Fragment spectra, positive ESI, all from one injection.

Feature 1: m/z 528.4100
- Intense: 133.0861 [C6H13O3+],89.0603 [C4H9O2+]
- Moderate: 85.1018 [C6H13+],177.1122 [C8H17O4+],71.0863 [C5H11+]
- Faint: 317.2112,57.0708 [C4H9+],83.0862 [C6H11+],371.2275 [C16H35O9+],511.1015
-> [M+NH4]+ of C26H54O9; probably CCCCCCCCCCOCCOCCOCCOCCOCCOCCOCCOCCO or a near isomer. Class: Organooxygen compounds. Estimated probability 0.70. Elutes at 45.3 min.
Candidates for C26H54O9 [M+NH4]+, with the chance of each: CCCCCCCCCCOCCOCCOCCOCCOCCOCCOCCOCCO 0.70; something else 0.30

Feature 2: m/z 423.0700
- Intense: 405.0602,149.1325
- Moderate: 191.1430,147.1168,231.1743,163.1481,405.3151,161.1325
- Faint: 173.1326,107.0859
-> Mass differences fit H2O to 405.0602. By mass alone: 173.1326 C13H17+, 163.1481 C12H19+, 161.1325 C12H17+, 149.1325 C11H17+, 147.1168 C11H15+, 107.0859 C8H11+. Candidate ion formulas, none certain: C22H20BrN2O2+ (69% of fragment height); C14H19N2O11S+ (69% of fragment height). Elutes at 45.4 min.

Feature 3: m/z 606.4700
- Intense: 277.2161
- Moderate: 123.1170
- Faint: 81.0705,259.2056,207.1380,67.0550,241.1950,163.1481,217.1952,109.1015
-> By mass alone: 163.1481 C12H19+, 123.1170 C9H15+, 109.1015 C8H13+, 81.0705 C6H9+, 67.0550 C5H7+. Elutes at 44.9 min.

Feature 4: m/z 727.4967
- Intense: 114.1281 [C7H16N+],299.2330 [C16H31N2O3+]
- Moderate: 298.2489 [C16H32N3O2+],710.4698 [C36H64N5O9+ loss of NH3],440.3481,316.2595 [C16H34N3O3+],202.2166 [C12H28NO+]
- Faint: 271.1289 [C12H19N2O5+],256.1656 [C12H22N3O3+],439.3645 [C24H47N4O3+]
-> Ion formula probably C36H67N6O9+. Estimated probability 0.59. Elutes at 44.9 min.

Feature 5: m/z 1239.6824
- Intense: 263.1389 [C14H19N2O3+],552.2815,290.1498
- Moderate: 362.2073,235.1440 [C13H19N2O2+],453.2131,360.1553,431.2289,332.1607 [C17H22N3O4+],358.2123
-> Likely formula C34H45N5O6 ([2M+H]+, ion C68H91N10O12+). Another ion of the same compound would help confirm this. Estimated probability 0.75. Elutes at 45.2 min.

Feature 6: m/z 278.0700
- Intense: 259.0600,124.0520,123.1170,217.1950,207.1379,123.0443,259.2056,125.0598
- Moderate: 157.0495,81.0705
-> By mass alone: 123.1170 C9H15+, 123.0443 C7H7O2+, 81.0705 C6H9+. Elutes at 44.8 min.

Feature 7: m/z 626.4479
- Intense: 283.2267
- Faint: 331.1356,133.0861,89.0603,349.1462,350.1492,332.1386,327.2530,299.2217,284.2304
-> By mass alone: 89.0603 C4H9O2+. Candidate ion formulas, none certain: C31H64NO11+ (68% of fragment height). Elutes at 45.2 min.

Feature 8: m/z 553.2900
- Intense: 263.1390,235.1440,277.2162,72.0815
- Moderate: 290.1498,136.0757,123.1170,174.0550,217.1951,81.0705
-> By mass alone: 123.1170 C9H15+, 81.0705 C6H9+, 72.0815 C4H10N+. Elutes at 45.2 min.

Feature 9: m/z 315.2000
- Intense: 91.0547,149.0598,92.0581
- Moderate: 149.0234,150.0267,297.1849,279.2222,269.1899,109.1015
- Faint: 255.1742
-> By mass alone: 109.1015 C8H13+, 91.0547 C7H7+. Elutes at 45.4 min.

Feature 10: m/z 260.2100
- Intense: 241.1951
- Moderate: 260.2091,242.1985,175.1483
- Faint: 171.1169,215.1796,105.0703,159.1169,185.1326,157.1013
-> Unknown. Elutes at 45.0 min.

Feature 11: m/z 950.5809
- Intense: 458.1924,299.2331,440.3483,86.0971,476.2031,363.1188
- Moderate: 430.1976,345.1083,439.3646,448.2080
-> By mass alone: 86.0971 C5H12N+. Elutes at 45.1 min.

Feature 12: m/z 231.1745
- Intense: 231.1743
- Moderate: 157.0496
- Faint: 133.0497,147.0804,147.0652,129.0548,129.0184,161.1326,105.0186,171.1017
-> Ion formula probably C16H23O+. The call may need more than this one scan. Elutes at 45.1 min.

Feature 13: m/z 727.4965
- Intense: 114.1281 [C7H16N+],299.2329 [C16H31N2O3+]
- Moderate: 179.0703 [C10H11O3+],710.4695 [C36H64N5O9+ loss of NH3],298.2488 [C16H32N3O2+],440.3477,202.2166 [C12H28NO+],316.2594 [C16H34N3O3+]
- Faint: 225.1233 [C11H17N2O3+],256.1655 [C12H22N3O3+]
-> Ion formula probably C36H67N6O9+. Estimated probability 0.59. Elutes at 45.4 min.

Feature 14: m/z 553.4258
- Intense: 263.1391,277.2163 [C18H29O2+],553.4255 [C36H57O4+ precursor],235.1442,72.0815
- Moderate: 81.0705 [C6H9+],123.1171 [C9H15+],217.1953 [C16H25+],290.1500,439.3573 [C30H47O2+]
-> Ion formula probably C36H57O4+. Another ion of the same compound would help confirm this. Estimated probability 0.88. Elutes at 45.2 min.

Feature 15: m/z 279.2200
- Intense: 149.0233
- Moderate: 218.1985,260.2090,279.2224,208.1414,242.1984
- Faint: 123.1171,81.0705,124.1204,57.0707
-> By mass alone: 57.0707 C4H9+. Elutes at 44.9 min.

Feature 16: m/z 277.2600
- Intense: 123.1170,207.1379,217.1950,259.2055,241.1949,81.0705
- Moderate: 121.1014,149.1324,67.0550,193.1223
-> By mass alone: 67.0550 C5H7+. Elutes at 45.1 min.

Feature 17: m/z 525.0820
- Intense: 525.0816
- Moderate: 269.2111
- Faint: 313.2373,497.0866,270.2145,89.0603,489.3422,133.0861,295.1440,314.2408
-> By mass alone: 89.0603 C4H9O2+. Elutes at 45.2 min.

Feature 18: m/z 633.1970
- Intense: 179.0704 [C10H11O3+]
- Moderate: 151.0755 [C9H11O2+]
- Faint: 255.1017 [C16H15O3+],285.0759 [C16H13O5+],299.0916 [C17H15O5+],455.1337 [C24H23O9+],229.0861 [C14H13O3+],287.0915,271.0967,257.0808
-> Ion formula probably C34H33O12+. Estimated probability 0.65. Elutes at 45.1 min.

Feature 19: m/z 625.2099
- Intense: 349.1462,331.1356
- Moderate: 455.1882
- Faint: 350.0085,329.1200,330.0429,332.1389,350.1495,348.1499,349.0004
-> Candidate ion formulas, none certain: C24H37N2O17+ (100% of fragment height). Elutes at 45.0 min.

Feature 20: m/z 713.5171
- Intense: 239.1391 [C12H19N2O3+],299.2332 [C16H31N2O3+],86.0971 [C5H12N+]
- Moderate: 114.1281 [C7H16N+],257.1496 [C12H21N2O4+],440.3481,298.2491 [C16H32N3O2+],283.2269 [C17H31O3+],439.3646 [C24H47N4O3+]
- Faint: 316.2596 [C16H34N3O3+]
-> Ion formula probably C36H69N6O8+. Estimated probability 0.53. Elutes at 45.0 min.

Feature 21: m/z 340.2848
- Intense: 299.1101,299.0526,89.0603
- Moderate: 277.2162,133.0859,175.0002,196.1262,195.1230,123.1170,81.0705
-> Likely formula C20H34O3 ([M+NH4]+, ion C20H38NO3+). Elutes at 44.8 min.

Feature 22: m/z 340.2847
- Intense: 299.1100,277.2164 [C18H29O2+ loss of C2H9NO]
- Moderate: 299.0526,321.2420,123.1170 [C9H15+],81.0706 [C6H9+],149.0233,109.1014 [C8H13+],95.0861 [C7H11+],322.2470
-> Likely formula C20H34O3 ([M+NH4]+, ion C20H38NO3+). Estimated probability 0.79. Elutes at 45.4 min.

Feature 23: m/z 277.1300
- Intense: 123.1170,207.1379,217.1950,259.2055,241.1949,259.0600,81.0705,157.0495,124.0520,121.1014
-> By mass alone: 123.1170 C9H15+, 121.1014 C9H13+, 81.0705 C6H9+. Elutes at 45.3 min.

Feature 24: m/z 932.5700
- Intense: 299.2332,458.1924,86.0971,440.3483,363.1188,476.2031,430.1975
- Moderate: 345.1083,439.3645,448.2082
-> By mass alone: 86.0971 C5H12N+. Elutes at 45.0 min.

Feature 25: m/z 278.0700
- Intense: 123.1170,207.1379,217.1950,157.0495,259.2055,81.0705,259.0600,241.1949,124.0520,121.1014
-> By mass alone: 123.1170 C9H15+, 121.1014 C9H13+, 81.0705 C6H9+. Elutes at 45.4 min.

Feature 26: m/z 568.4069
- Intense: 269.2111 [C16H29O3+],226.1550 [C11H20N3O2+]
- Moderate: 227.1390 [C11H19N2O3+],313.2373 [C18H33O4+],324.1554 [C15H22N3O5+],101.0714 [C4H9N2O+],209.1286 [C11H17N2O2+],244.1657 [C11H22N3O3+],325.2487 [C18H33N2O3+],87.0559 [C3H7N2O+]
-> [M+H]+ of C29H53N5O6; probably CCCCCCCCCCCCCC(=O)NC(CC(N)=O)C(=O)NC(CCC(N)=O)C(=O)NC(C=O)CC(C)C or a near isomer. Class: Carboxylic acids and derivatives. Estimated probability 0.71. Elutes at 45.1 min.
Candidates for C29H53N5O6 [M+H]+, with the chance of each: CCCCCCCCCCCCCC(=O)NC(CC(N)=O)C(=O)NC(CCC(N)=O)C(=O)NC(C=O)CC(C)C 0.71; something else 0.29

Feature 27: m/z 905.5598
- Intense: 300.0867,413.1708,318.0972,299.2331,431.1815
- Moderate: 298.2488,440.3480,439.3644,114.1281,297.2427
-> By mass alone: 114.1281 C7H16N+. Elutes at 45.1 min.

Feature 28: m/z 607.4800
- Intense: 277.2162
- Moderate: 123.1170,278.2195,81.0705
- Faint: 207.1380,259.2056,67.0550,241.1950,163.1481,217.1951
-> By mass alone: 163.1481 C12H19+, 123.1170 C9H15+, 81.0705 C6H9+, 67.0550 C5H7+. Candidate ion formulas, none certain: C33H67O9+ (86% of fragment height). Elutes at 45.0 min.

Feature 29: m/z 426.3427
- Intense: 89.0603 [C4H9O2+],133.0860 [C6H13O3+]
- Moderate: 177.1122 [C8H17O4+],283.1751 [C12H27O7+],71.0863 [C5H11+],85.1018 [C6H13+],409.3160 [C21H45O7+ loss of NH3]
- Faint: 215.2006 [C13H27O2+],366.1054,394.1002
-> [M+NH4]+ of C21H44O7; best candidate, uncertain: CCCCCCCCCOCCOCCOCCOCCOCCOCCO. Class: Organooxygen compounds. Estimated probability 0.63. Elutes at 44.9 min.
Candidates for C21H44O7 [M+NH4]+, with the chance of each: CCCCCCCCCOCCOCCOCCOCCOCCOCCO 0.63; something else 0.37

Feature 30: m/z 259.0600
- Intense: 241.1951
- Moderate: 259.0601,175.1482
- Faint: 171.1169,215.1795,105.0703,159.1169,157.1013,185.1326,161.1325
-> By mass alone: 105.0703 C8H9+. Elutes at 45.0 min.

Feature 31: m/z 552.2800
- Intense: 263.1391 [C14H19N2O3+],235.1442 [C13H19N2O2+]
- Moderate: 72.0815 [C4H10N+],290.1499 [C15H20N3O3+],136.0758 [C8H10NO+],341.2113 [C22H29O3+],199.1441 [C10H19N2O2+],174.0551 [C10H8NO2+],277.2163 [C18H29O2+],453.2135 [C24H29N4O5+ loss of C5H9NO]
-> Likely formula C29H37N5O6 ([M+H]+, ion C29H38N5O6+). Class: Carboxylic acids and derivatives. Estimated probability 0.79. Elutes at 45.1 min.

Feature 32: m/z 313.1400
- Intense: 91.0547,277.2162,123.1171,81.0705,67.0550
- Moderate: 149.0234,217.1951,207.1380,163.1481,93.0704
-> By mass alone: 163.1481 C12H19+, 123.1171 C9H15+, 93.0704 C7H9+, 91.0547 C7H7+, 81.0705 C6H9+, 67.0550 C5H7+. Elutes at 45.5 min.

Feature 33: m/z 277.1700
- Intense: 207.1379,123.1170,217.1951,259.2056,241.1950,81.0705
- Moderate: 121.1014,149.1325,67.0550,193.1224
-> Mass differences fit HCl to 241.1950. By mass alone: 149.1325 C11H17+, 123.1170 C9H15+, 81.0705 C6H9+, 67.0550 C5H7+. Elutes at 45.1 min.

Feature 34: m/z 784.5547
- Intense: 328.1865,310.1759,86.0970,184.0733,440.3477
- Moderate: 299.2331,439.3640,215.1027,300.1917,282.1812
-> By mass alone: 86.0970 C5H12N+. Elutes at 44.9 min.

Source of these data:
Source: Aspergillus nidulans
MS platform: Q Exactive
Preparation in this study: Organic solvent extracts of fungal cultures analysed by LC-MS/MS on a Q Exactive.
Strain: FGSC A4
Extract: organic solvent extract
Genotype: rpdA knockdown
Data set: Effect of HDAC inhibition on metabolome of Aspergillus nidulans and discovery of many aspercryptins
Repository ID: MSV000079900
